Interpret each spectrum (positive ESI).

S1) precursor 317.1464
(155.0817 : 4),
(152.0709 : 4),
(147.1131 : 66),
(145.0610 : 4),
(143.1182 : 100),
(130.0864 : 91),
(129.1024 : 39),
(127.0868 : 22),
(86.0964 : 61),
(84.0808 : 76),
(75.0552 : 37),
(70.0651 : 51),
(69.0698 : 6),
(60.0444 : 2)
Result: Ion formula probably C12H21N4O6+. (p = 0.51). RT 52 s.
Fragment ions: 69.0698 C5H9+ | 70.0651 C4H8N+ | 75.0552 C2H7N2O+ | 84.0808 C5H10N+ | 86.0964 C5H12N+ | 127.0868 C6H11N2O+ | 129.1024 C6H13N2O+ | 130.0864 C6H12NO2+ | 143.1182 C7H15N2O+ | 145.0610 C5H9N2O3+ | 147.1131 C6H15N2O2+ | 152.0709 C8H10NO2+

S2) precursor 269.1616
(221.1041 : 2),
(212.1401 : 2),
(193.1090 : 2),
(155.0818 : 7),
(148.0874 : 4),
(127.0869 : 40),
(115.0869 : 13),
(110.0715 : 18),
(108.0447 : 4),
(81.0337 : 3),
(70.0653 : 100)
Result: Likely formula C12H20N4O3 ([M+H]+, ion C12H21N4O3+). (p = 0.85). RT 53 s.
Fragment ions: 70.0653 C4H8N+ | 108.0447 C6H6NO+ | 110.0715 C5H8N3+ | 115.0869 C5H11N2O+ | 127.0869 C6H11N2O+ | 148.0874 C8H10N3+ | 155.0818 C7H11N2O2+
Candidates for C12H20N4O3 [M+H]+, with the chance of each: NCC(=O)N1CCCC1C(=O)N1CCCC1C(N)=O 50% | none of these 50%

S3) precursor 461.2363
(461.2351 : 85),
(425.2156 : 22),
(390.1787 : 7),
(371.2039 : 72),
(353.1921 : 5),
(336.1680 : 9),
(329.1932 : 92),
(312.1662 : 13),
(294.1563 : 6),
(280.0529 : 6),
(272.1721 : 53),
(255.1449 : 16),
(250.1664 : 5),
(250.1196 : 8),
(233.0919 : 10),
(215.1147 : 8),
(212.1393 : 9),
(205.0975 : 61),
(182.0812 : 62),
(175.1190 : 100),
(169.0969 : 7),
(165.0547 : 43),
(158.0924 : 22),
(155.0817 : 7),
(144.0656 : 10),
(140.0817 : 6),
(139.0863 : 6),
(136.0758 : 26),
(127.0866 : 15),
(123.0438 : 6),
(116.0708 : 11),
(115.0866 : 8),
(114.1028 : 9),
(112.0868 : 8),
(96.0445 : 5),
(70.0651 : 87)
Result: Neutral losses: 2 H2O to 425.2156, C5H8O4 to 329.1932. Small ions: 158.0924 C6H12N3O2+, 155.0817 C7H11N2O2+, 144.0656 C6H10NO3+, 140.0817 C6H10N3O+, 136.0758 C8H10NO+, 127.0866 C6H11N2O+, 116.0708 C5H10NO2+, 115.0866 C5H11N2O+, 114.1028 C5H12N3+, 112.0868 C5H10N3+, 70.0651 C4H8N+. Commonly read as 136.0758 (tyrosine immonium), 70.0651 (proline immonium), though other structures fit. Tentative formulas, best first: C18H33N6O8+ 0.26. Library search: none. RT 57 s.

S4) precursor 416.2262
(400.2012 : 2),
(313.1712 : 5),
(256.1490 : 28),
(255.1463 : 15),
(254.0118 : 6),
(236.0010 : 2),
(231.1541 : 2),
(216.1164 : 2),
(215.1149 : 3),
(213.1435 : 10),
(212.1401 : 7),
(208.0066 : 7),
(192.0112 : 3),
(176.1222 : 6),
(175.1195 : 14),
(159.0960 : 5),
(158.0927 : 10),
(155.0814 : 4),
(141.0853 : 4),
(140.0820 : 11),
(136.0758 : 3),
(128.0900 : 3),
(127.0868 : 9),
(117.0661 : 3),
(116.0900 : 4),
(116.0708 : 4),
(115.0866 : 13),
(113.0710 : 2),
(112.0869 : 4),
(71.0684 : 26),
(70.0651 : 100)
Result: Likely formula C16H29N7O6 ([M+H]+, ion C16H30N7O6+). Class: Polypeptides. A better scan would help confirm this. (p = 0.84). RT 58 s.
Fragment ions: 70.0651 C4H8N+ | 115.0866 C5H11N2O+ | 127.0868 C6H11N2O+ | 140.0820 C6H10N3O+ | 158.0927 C6H12N3O2+ | 175.1195 C6H15N4O2+ | 212.1401 C10H18N3O2+ | 255.1463 C11H19N4O3+

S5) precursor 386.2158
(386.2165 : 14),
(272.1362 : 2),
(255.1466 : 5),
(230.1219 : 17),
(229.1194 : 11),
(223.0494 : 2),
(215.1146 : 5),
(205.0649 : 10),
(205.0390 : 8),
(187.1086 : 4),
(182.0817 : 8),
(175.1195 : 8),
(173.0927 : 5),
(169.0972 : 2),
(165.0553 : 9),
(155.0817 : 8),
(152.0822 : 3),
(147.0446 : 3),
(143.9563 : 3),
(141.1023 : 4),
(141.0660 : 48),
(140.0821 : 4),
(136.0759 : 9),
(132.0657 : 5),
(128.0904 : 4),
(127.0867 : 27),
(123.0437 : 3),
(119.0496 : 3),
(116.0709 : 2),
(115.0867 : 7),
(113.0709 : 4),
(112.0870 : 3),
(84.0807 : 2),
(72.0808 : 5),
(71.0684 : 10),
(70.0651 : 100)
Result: Small ions: 155.0817 C7H11N2O2+, 141.0660 C6H9N2O2+, 136.0759 C8H10NO+, 127.0867 C6H11N2O+, 115.0867 C5H11N2O+, 72.0808 C4H10N+, 70.0651 C4H8N+. Commonly read as 70.0651 (proline immonium), though other structures fit. Formula: undetermined. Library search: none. RT 58 s.

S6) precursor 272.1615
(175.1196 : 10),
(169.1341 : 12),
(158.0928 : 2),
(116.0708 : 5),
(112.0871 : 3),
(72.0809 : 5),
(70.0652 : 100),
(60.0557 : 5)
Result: [M+H]+ of C12H21N3O4; probably Pro-Val-Gly, CC(C)C(NC(=O)C1CCCN1)C(=O)NCC(=O)O or a near isomer. Class: Carboxylic acids and derivatives. (p = 0.78). RT 59 s.
Fragment ions: 70.0652 C4H8N+ | 72.0809 C4H10N+ | 116.0708 C5H10NO2+ | 169.1341 C9H17N2O+
Candidates for C12H21N3O4 [M+H]+, with the chance of each: Pro-Val-Gly, CC(C)C(NC(=O)C1CCCN1)C(=O)NCC(=O)O 78% | none of these 22%

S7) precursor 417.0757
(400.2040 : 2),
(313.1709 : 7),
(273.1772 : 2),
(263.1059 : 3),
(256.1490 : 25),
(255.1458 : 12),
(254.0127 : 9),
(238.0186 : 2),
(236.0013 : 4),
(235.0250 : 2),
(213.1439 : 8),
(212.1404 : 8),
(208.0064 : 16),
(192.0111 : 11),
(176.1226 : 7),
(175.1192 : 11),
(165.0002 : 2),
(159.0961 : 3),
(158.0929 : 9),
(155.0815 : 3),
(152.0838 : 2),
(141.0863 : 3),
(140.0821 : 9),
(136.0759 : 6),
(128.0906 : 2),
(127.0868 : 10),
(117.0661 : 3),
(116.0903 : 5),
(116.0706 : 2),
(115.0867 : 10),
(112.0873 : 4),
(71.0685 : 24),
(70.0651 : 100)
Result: Small ions: 140.0821 C6H10N3O+, 136.0759 C8H10NO+, 127.0868 C6H11N2O+, 115.0867 C5H11N2O+, 70.0651 C4H8N+. Commonly read as 70.0651 (proline immonium), though other structures fit. Formula: undetermined. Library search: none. RT 59 s.

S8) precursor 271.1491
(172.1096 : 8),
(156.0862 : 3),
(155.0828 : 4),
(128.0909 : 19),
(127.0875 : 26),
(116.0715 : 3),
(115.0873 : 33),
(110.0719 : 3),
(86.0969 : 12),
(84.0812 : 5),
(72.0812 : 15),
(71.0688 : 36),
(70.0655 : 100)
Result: Small ions: 115.0873 C5H11N2O+, 86.0969 C5H12N+, 84.0812 C5H10N+, 72.0812 C4H10N+, 70.0655 C4H8N+. Commonly read as 70.0655 (proline immonium), though other structures fit. Formula: undetermined. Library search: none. RT 59 s.

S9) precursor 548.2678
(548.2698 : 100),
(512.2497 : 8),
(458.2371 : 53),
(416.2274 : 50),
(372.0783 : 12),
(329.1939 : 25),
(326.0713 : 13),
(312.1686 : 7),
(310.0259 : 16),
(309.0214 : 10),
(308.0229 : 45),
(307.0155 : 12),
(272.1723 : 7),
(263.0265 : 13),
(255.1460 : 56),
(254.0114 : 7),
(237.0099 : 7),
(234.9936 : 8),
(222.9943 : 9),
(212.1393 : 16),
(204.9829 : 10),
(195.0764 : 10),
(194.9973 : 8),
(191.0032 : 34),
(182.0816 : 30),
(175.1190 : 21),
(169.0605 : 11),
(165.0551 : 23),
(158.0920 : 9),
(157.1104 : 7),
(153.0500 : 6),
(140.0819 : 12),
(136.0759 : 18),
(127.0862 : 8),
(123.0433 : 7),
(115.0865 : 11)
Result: Small ions: 169.0605 C7H9N2O3+, 158.0920 C6H12N3O2+, 140.0819 C6H10N3O+, 136.0759 C8H10NO+, 115.0865 C5H11N2O+. Commonly read as 136.0759 (tyrosine immonium), though other structures fit. Formula: undetermined. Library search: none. RT 60 s.

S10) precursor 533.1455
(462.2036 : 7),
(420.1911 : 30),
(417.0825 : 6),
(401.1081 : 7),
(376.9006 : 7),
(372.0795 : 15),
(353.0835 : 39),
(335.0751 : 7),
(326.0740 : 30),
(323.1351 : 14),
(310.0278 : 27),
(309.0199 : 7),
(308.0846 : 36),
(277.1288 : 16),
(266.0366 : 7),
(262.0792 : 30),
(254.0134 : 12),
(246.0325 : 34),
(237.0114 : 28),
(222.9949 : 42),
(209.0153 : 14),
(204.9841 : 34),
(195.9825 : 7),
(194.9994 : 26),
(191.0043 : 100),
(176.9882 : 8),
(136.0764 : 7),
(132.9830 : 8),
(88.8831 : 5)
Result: Small ions: 136.0764 C8H10NO+. Formula: undetermined. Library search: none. RT 60 s.

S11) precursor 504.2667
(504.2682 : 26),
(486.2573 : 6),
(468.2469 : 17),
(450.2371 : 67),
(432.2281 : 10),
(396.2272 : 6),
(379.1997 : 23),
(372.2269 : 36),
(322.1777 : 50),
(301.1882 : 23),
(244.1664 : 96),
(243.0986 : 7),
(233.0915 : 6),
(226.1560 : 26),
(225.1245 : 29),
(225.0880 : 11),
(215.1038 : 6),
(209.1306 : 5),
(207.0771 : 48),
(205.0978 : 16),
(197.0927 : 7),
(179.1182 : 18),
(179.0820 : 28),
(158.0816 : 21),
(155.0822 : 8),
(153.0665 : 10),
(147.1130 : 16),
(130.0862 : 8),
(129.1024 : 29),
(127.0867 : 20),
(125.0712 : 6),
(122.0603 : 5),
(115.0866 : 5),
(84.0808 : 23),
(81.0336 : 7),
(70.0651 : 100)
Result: Likely formula C21H37N5O9 ([M+H]+, ion C21H38N5O9+). A better scan would help confirm this. (p = 0.76). RT 60 s.
Fragment ions: 70.0651 C4H8N+ | 81.0336 C5H5O+ | 84.0808 C5H10N+ | 115.0866 C5H11N2O+ | 122.0603 C7H8NO+ | 125.0712 C6H9N2O+ | 127.0867 C6H11N2O+ | 129.1024 C6H13N2O+ | 130.0862 C6H12NO2+ | 147.1130 C6H15N2O2+ | 153.0665 C7H9N2O2+ | 155.0822 C7H11N2O2+ | 158.0816 C7H12NO3+ | 179.0820 C9H11N2O2+ | 179.1182 C10H15N2O+ | 197.0927 C9H13N2O3+ | 205.0978 C11H13N2O2+ | 207.0771 C10H11N2O3+ | 225.0880 C10H13N2O4+ | 225.1245 C11H17N2O3+ | 226.1560 C11H20N3O2+ | 233.0915 C12H13N2O3+ | 243.0986 C10H15N2O5+ | 244.1664 C11H22N3O3+ | 301.1882 C13H25N4O4+ | 372.2269 C18H32N2O6+• | 468.2469 C21H34N5O7+ (2 H2O lost) | 486.2573 C21H36N5O8+ (H2O lost) | 504.2682 C21H38N5O9+ (precursor)
Candidates for C21H37N5O9 [M+H]+, with the chance of each: CCC(C)C(NC(=O)C(CC(=O)O)NC(=O)C(N)CCC(=O)O)C(=O)NC(CCCCN)C(=O)O (in silico) 11% | none of these 89%

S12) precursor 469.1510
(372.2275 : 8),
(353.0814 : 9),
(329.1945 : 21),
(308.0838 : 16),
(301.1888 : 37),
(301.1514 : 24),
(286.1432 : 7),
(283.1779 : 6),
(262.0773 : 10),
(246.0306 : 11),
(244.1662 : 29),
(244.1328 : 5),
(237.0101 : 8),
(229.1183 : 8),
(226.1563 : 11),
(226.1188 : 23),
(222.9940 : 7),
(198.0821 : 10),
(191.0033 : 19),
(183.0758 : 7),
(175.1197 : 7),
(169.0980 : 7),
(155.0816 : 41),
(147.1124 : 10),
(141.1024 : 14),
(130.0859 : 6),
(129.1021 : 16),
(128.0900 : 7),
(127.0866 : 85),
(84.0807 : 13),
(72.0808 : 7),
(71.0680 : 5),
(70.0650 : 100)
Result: Small ions: 155.0816 C7H11N2O2+, 147.1124 C6H15N2O2+, 141.1024 C7H13N2O+, 129.1021 C6H13N2O+, 127.0866 C6H11N2O+, 84.0807 C5H10N+, 72.0808 C4H10N+, 70.0650 C4H8N+. Commonly read as 70.0650 (proline immonium), though other structures fit. Tentative formulas, best first: C18H25N6O7S+ 0.09. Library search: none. RT 64 s.

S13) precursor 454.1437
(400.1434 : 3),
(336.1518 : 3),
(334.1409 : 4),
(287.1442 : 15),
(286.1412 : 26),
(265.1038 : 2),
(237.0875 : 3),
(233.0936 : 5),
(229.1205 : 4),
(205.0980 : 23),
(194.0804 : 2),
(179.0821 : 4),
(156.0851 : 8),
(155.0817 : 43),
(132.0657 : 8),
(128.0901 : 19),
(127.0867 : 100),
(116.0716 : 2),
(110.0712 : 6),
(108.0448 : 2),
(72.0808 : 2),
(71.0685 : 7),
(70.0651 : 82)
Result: Small ions: 155.0817 C7H11N2O2+, 132.0657 C5H10NO3+, 127.0867 C6H11N2O+, 110.0712 C5H8N3+, 70.0651 C4H8N+. Commonly read as 70.0651 (proline immonium), though other structures fit. Formula: undetermined. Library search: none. RT 64 s.

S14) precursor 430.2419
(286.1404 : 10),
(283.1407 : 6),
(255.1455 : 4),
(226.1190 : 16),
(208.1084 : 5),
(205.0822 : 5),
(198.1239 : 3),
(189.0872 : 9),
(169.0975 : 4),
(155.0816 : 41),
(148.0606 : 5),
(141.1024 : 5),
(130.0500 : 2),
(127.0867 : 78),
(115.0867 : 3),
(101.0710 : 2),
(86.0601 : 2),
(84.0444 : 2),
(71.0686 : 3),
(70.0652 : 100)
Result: Ion formula probably C17H32N7O6+. (p = 0.59). RT 65 s.
Fragment ions: 70.0652 C4H8N+ | 127.0867 C6H11N2O+ | 141.1024 C7H13N2O+ | 148.0606 C5H10NO4+ | 155.0816 C7H11N2O2+ | 169.0975 C8H13N2O2+ | 189.0872 C7H13N2O4+ | 205.0822 C7H13N2O5+ | 208.1084 C10H14N3O2+ | 226.1190 C10H16N3O3+ | 283.1407 C12H19N4O4+ | 286.1404 C12H20N3O5+

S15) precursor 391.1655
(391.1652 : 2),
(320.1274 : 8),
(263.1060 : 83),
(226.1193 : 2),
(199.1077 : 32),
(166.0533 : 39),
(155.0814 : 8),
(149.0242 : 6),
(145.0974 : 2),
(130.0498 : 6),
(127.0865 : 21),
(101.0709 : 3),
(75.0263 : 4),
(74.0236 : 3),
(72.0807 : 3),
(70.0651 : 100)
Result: Likely formula C15H26N4O6S ([M+H]+, ion C15H27N4O6S+). (p = 0.83). RT 65 s.
Fragment ions: 70.0651 C4H8N+ | 75.0263 C3H7S+ | 127.0865 C6H11N2O+ | 130.0498 C5H8NO3+ | 149.0242 C8H5O3+ | 155.0814 C7H11N2O2+ | 166.0533 C5H12NO3S+ | 199.1077 C9H15N2O3+ | 263.1060 C10H19N2O4S+ | 320.1274 C12H22N3O5S+ (C3H5NO lost) | 391.1652 C15H27N4O6S+ (precursor)
Candidates for C15H26N4O6S [M+H]+, with the chance of each: CS(=O)CCC(NC(=O)C1CCCN1C(=O)C(N)CCC(N)=O)C(=O)O (in silico) 11% | CC(NC(=O)CNC(=O)C1CCCN1C(=O)C(N)CCS(C)=O)C(=O)O (in silico) 4% | none of these 85%

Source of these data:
Species: Burkholderia
Instrument: Orbitrap ID-X
Medium: 2S4G
Method: Orbitrap ID-X LC-MS/MS
Extract: butanol
Data set: Non-targeted LC-MS/MS of culture extract of heterologous lasso peptide production strains
Repository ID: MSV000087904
